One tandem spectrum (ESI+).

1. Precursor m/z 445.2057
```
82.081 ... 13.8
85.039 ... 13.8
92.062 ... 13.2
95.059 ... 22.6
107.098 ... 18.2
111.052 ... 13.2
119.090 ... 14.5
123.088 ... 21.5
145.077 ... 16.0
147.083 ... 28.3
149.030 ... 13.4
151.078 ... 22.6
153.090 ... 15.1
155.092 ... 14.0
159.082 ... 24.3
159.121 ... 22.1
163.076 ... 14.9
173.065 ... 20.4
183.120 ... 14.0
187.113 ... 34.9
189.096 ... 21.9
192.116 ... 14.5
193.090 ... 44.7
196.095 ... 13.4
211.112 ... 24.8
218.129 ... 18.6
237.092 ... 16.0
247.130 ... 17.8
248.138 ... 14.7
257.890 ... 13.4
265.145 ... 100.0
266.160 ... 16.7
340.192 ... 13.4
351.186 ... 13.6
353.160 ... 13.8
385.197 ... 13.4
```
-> Likely dihydrophaseic acid 4-O-glucoside, CC(C=CC1(O)C2(C)COC1(C)CC(OC1OC(CO)C(O)C(O)C1O)C2)=CC(=O)O or a close isomer (C21H32O10, [M+H]+). Much of the strong signal is not assigned to this ion. Retention time: 201 s.

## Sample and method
Organism: Mus musculus
Instrument: maXis
Extract: ethanol-water (9:1)
Method: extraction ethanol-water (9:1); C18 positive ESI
Sex: female
Genotype: germ free
Health: healthy
Project: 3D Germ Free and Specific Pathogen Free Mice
Tags: mouse
MassIVE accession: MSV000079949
